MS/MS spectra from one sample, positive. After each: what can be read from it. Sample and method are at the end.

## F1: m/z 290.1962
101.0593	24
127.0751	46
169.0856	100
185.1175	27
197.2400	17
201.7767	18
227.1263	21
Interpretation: Peaks explained: 227.1263 C12H19O4+, 185.1175 C10H17O3+, 127.0751 C7H11O2+, 101.0593 C5H9O2+. Likely formula C14H24O5 ([M+NH4]+, ion C14H28NO5+). Much of the strong signal is not assigned to this ion. The spectrum may be mixed. tR 102 s. Energy setting: 30.

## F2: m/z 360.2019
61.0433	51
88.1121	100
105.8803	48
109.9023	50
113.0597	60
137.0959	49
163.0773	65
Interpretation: Tentative composition C17H30NO7+. This scan alone may not settle the call. Much of the strong signal is not assigned to this ion. The spectrum may be mixed. tR 102 s. Energy setting: 30.

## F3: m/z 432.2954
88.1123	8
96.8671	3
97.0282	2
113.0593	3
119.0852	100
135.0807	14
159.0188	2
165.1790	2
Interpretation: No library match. Ranked ion formulas (unconfirmed): C22H42NO7+ (66% of fragment height). If C22H42NO7+: peaks explained: 135.0807 C9H11O+, 119.0852 C9H11+, 88.1123 C5H14N+. The spectrum may be mixed. tR 103 s. Energy setting: 30.

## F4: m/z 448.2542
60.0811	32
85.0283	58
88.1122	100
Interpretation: Tentative composition C21H38NO9+. Another ion of the same compound would help confirm this. The spectrum may be mixed. tR 103 s. Energy setting: 30.

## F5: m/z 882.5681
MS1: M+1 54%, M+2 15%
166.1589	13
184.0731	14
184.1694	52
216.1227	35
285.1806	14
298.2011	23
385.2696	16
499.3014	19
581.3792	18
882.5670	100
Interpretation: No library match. Formula: undetermined. Low-mass fragments fit 166.1589 C11H20N+. tR 103 s. Energy setting: 30.

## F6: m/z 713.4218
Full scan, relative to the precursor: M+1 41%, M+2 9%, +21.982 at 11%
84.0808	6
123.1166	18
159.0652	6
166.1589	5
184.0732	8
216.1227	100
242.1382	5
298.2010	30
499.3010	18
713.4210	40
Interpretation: Fragment formulas: 298.2010 C16H28NO4+, 216.1227 C10H18NO4+. Tentative composition C36H61N2O12+. tR 103 s. Energy setting: 30.

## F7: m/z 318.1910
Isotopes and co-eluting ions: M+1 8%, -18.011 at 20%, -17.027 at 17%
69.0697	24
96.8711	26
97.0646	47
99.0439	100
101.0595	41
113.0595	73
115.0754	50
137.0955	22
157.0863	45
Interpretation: Fragments: 115.0754 C6H11O2+, 113.0595 C6H9O2+, 99.0439 C5H7O2+. Likely formula C15H24O6 ([M+NH4]+, ion C15H28NO6+). tR 103 s. Energy setting: 30.

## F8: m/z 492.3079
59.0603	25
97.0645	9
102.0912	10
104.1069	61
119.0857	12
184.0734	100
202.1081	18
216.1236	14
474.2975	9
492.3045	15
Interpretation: Peaks explained: 474.2975 C24H45NO6P+, 216.1236 C10H18NO4+, 184.0734 C5H15NO4P+, 119.0857 C9H11+, 104.1069 C5H14NO+, 102.0912 C5H12NO+. A weak lead: LPC 16:2, C24H46NO7P, [M+H]+. The spectrum may be mixed. tR 103 s. Energy setting: 30.

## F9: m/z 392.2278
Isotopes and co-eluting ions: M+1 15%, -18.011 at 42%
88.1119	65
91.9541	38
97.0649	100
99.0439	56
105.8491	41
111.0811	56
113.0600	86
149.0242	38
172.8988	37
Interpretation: Tentative composition C18H34NO8+. This scan alone may not settle the call. tR 103 s. Energy setting: 30.

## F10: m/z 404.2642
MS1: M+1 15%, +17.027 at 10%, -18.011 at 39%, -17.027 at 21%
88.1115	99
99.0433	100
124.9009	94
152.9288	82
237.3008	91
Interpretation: Tentative composition C20H38NO7+. This scan alone may not settle the call. Much of the strong signal is not assigned to this ion. tR 103 s. Energy setting: 30.

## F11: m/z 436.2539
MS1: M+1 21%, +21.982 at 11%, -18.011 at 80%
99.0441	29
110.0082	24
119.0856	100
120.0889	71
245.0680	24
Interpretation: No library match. Formula: undetermined. Low-mass fragments fit 119.0856 C9H11+, 99.0441 C5H7O2+. tR 103 s. Energy setting: 30.

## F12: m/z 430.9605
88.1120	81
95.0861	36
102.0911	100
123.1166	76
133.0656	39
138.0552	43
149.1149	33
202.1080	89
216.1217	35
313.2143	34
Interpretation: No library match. Formula: undetermined. Low-mass fragments fit 123.1166 C9H15+, 102.0911 C5H12NO+, 88.1120 C5H14N+. The spectrum may be mixed. tR 103 s. Energy setting: 30.

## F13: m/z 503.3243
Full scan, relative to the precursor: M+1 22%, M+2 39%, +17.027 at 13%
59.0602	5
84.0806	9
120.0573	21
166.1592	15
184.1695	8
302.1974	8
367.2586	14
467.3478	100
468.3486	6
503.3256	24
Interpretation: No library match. Ranked ion formulas (unconfirmed): C26H48ClN2O5+ (66% of fragment height). Losses from the precursor: HCl to 467.3478. Low-mass fragments fit 84.0806 C5H10N+. tR 104 s. Energy setting: 30.

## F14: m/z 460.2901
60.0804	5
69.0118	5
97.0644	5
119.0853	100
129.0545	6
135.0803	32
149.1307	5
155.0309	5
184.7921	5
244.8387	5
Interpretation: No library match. Ranked ion formulas (unconfirmed): C23H42NO8+ (67% of fragment height). The first would be C23H38O8 as [M+NH4]+. If C23H42NO8+: peaks explained: 135.0803 C9H11O+, 129.0545 C6H9O3+, 119.0853 C9H11+, 97.0644 C6H9O+. The spectrum may be mixed. tR 104 s. Energy setting: 30.

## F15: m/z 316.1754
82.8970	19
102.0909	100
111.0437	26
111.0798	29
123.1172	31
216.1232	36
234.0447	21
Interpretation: Peaks explained: 216.1232 C10H18NO4+, 123.1172 C9H15+, 111.0798 C7H11O+, 102.0909 C5H12NO+. Tentative composition C15H26NO6+. The spectrum may be mixed. tR 104 s. Energy setting: 30.

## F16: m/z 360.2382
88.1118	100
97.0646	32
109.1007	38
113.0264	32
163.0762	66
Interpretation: Tentative composition C18H34NO6+. This scan alone may not settle the call. The spectrum may be mixed. tR 104 s. Energy setting: 30.

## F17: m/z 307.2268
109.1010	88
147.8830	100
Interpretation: The ion is C19H31O3+. This scan alone may not settle the call. The spectrum may be mixed. tR 104 s. Energy setting: 30.

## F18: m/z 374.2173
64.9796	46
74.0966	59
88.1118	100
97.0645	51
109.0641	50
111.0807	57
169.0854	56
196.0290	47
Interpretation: Tentative composition C18H32NO7+. This scan alone may not settle the call. The spectrum may be mixed. tR 104 s. Energy setting: 30.

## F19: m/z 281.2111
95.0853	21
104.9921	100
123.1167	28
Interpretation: The ion is C17H29O3+. This scan alone may not settle the call. Much of the strong signal is not assigned to this ion. The spectrum may be mixed. tR 104 s. Energy setting: 30.

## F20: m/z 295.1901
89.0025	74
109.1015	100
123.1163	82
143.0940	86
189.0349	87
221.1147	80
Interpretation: Tentative composition C17H27O4+. This scan alone may not settle the call. The spectrum may be mixed. tR 104 s. Energy setting: 30.

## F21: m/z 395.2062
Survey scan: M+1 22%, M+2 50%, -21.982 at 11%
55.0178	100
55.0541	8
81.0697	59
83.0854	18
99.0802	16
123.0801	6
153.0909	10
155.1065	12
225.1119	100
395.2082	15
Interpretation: Fragments: 225.1119 C12H17O4+, 81.0697 C6H9+, 55.0178 C3H3O+. Tentative composition C21H31O7+. tR 105 s. Energy setting: 30.

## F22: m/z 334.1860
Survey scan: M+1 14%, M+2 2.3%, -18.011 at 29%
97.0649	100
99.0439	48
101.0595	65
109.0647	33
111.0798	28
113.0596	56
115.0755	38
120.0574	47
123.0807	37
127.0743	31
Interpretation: Likely formula C15H24O7 ([M+NH4]+, ion C15H28NO7+). This scan alone may not settle the call. tR 105 s. Energy setting: 30.

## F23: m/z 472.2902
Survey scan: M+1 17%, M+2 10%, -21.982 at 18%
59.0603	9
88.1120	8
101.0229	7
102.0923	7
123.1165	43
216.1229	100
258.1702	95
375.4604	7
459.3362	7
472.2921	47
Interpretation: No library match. Ranked ion formulas (unconfirmed): C24H42NO8+ (71% of fragment height). If C24H42NO8+: fragment formulas: 258.1702 C13H24NO4+, 216.1229 C10H18NO4+. tR 105 s. Energy setting: 30.

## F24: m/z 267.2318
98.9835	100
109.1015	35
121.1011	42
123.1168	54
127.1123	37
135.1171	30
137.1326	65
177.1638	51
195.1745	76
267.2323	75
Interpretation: Fragments: 195.1745 C13H23O+, 177.1638 C13H21+, 137.1326 C10H17+, 127.1123 C8H15O+, 123.1168 C9H15+, 121.1011 C9H13+. The ion is C17H31O2+. The spectrum may be mixed. tR 105 s. Energy setting: 30.

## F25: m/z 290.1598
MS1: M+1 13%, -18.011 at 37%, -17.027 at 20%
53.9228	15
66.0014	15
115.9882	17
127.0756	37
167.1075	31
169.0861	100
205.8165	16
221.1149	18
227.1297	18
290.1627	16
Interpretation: The ion is C13H24NO6+. This scan alone may not settle the call. tR 105 s. Energy setting: 30.

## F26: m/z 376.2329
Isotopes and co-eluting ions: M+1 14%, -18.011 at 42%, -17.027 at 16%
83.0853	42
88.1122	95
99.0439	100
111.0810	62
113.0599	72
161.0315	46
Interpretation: Tentative composition C18H34NO7+. This scan alone may not settle the call. tR 105 s. Energy setting: 30.

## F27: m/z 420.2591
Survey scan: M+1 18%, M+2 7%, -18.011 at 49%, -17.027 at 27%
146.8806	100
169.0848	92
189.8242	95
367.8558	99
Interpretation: Tentative composition C20H38NO8+. This scan alone may not settle the call. Much of the strong signal is not assigned to this ion. tR 105 s. Energy setting: 30.

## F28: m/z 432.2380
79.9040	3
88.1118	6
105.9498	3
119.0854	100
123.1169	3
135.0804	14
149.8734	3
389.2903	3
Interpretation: Fragment formulas: 135.0804 C9H11O+, 119.0854 C9H11+, 88.1118 C5H14N+. Tentative composition C24H34NO6+. The spectrum may be mixed. tR 105 s. Energy setting: 30.

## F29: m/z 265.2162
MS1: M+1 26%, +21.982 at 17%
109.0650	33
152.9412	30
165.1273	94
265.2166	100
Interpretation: Tentative composition C17H29O2+. tR 105 s. Energy setting: 30.

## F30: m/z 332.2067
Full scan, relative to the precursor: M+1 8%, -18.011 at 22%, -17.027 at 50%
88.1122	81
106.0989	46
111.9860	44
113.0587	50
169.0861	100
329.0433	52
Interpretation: Tentative composition C16H30NO6+. This scan alone may not settle the call. tR 105 s. Energy setting: 30.

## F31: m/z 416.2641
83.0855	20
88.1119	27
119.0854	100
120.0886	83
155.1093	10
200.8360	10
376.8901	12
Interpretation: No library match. Formula: undetermined. Low-mass fragments fit 119.0854 C9H11+, 88.1119 C5H14N+, 83.0855 C6H11+. The spectrum may be mixed. tR 105 s. Energy setting: 30.

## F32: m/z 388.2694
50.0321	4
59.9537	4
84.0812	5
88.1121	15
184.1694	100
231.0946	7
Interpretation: Tentative composition C20H38NO6+. This scan alone may not settle the call. The spectrum may be mixed. tR 105 s. Energy setting: 30.

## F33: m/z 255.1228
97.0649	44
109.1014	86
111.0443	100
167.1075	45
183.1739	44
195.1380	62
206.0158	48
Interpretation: Tentative composition C13H19O5+. This scan alone may not settle the call. The spectrum may be mixed. tR 105 s. Energy setting: 30.

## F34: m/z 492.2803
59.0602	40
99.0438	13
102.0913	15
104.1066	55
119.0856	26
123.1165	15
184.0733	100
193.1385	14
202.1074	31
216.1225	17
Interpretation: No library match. Formula: undetermined. Low-mass fragments fit 119.0856 C9H11+, 104.1066 C5H14NO+, 59.0602 C2H7N2+. The spectrum may be mixed. tR 105 s. Energy setting: 30.

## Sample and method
Organism or sample type: Caenorhabditis elegans
Instrument: Thermo Orbitrap ID-X Tribrid
Study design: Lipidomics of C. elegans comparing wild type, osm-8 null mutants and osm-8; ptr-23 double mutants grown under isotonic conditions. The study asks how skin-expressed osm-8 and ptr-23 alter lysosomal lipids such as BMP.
Time: day 1 adult
Medium: NGM plates with OP50, 51 mM NaCl
Material: whole worms (day 1 adults)
Genotype: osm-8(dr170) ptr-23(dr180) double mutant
Method: positive mode lipidomics, C18
Data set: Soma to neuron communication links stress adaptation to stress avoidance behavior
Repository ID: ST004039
